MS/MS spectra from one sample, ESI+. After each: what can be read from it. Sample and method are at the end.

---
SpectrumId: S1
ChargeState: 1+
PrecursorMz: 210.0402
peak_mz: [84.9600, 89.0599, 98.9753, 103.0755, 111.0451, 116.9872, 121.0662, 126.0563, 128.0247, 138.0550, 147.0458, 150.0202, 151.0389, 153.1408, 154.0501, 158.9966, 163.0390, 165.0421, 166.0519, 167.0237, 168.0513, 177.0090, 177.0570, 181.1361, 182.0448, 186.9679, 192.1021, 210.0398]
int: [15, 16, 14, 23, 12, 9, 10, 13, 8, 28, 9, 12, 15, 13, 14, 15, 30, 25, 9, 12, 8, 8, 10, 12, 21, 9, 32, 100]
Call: Best ion formula, uncertain: C9H8NO5+. A better scan would help confirm this. tR 1.4 min.

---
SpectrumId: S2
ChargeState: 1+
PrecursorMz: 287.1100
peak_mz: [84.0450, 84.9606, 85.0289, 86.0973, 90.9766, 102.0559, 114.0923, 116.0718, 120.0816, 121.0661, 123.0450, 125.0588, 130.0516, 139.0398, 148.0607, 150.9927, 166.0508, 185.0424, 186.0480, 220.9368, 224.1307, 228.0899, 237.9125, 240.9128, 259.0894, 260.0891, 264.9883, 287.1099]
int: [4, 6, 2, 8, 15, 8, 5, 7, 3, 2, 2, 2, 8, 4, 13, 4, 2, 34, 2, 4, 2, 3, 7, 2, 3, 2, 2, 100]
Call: By mass alone: 123.0450 C7H7O2+, 86.0973 C5H12N+, 85.0289 C4H5O2+, 84.0450 C4H6NO+. tR 1.5 min.

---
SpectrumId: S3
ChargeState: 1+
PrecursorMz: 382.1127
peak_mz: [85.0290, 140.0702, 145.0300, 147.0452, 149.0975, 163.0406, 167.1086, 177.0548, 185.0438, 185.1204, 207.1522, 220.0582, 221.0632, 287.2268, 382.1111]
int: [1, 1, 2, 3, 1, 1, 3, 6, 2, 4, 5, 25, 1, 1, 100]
annotation: ["C4H5O2+", "C7H10NO2+", null, "C9H7O2+", null, null, null, "C10H9O3+", "C8H9O5+", "C13H15N+•", null, "C9H11NNaO4+", null, null, "precursor"]
Call: Best ion formula, uncertain: C15H21NNaO9+. Confidence 0.67. tR 1.5 min.

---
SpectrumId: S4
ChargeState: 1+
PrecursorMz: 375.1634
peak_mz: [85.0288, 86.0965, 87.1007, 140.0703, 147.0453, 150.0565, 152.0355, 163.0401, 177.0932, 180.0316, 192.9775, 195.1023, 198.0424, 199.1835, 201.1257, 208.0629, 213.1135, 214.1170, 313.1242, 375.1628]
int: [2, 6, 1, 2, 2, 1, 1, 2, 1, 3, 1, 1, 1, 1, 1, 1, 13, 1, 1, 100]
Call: By mass alone: 86.0965 C5H12N+, 85.0288 C4H5O2+. tR 1.5 min.

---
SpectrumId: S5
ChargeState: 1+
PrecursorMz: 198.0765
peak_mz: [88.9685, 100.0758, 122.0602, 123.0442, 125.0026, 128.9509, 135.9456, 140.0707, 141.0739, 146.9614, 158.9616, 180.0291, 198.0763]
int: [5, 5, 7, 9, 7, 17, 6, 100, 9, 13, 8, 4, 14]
annotation: [null, "C5H10NO+ loss of C4H2O3", "C7H8NO+ loss of C2H4O3", "C7H7O2+ loss of C2H5NO2", null, null, null, "C7H10NO2+ loss of C2H2O2", null, null, null, null, "precursor"]
Call: Likely formula C9H11NO4 ([M+H]+, ion C9H12NO4+). A better scan would help confirm this. Confidence 0.72. tR 1.5 min.

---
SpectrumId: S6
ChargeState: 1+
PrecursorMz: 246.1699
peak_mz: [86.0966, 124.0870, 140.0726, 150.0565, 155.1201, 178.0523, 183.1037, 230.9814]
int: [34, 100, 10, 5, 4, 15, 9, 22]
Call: Best ion formula, uncertain: C12H24NO4+. The call may need more than this one scan. tR 1.5 min.

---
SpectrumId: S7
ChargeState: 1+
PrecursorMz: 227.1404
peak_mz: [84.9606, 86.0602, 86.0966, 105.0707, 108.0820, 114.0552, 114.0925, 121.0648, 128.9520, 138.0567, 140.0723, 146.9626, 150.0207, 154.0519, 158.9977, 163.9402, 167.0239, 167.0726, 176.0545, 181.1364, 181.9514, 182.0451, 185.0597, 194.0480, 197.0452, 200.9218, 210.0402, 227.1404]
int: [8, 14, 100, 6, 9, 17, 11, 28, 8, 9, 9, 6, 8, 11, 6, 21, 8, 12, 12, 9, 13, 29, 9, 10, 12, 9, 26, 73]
annotation: [null, "C4H8NO+", "C5H12N+", "C8H9+", null, "C5H8NO2+", null, "C8H9O+", null, null, null, null, null, null, null, null, null, null, null, null, null, null, null, null, null, null, null, "precursor"]
Call: Likely formula C11H18N2O3 ([M+H]+, ion C11H19N2O3+). Confidence 0.70. tR 1.5 min.

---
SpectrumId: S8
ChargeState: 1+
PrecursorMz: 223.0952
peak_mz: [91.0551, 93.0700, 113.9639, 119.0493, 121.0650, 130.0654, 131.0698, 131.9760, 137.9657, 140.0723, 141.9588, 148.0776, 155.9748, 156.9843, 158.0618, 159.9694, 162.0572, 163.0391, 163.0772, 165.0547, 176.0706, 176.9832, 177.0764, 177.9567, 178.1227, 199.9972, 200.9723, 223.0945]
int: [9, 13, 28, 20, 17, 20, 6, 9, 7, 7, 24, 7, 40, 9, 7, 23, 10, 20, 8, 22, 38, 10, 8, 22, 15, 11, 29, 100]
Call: Best ion formula, uncertain: C10H16NaO4+. A better scan would help confirm this. Some main peaks are unassigned, so the spectrum may be mixed. tR 1.5 min.

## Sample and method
Source: Zea mays
Instrument: Q-Exactive
Preparation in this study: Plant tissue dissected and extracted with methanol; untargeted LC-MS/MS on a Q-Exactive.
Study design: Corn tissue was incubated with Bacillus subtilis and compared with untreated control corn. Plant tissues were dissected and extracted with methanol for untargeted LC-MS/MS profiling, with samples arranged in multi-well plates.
Material: corn plant tissue
Extract: methanol
Treatment: untreated control
Study: Corn-Bacillus Interaction V
Keywords: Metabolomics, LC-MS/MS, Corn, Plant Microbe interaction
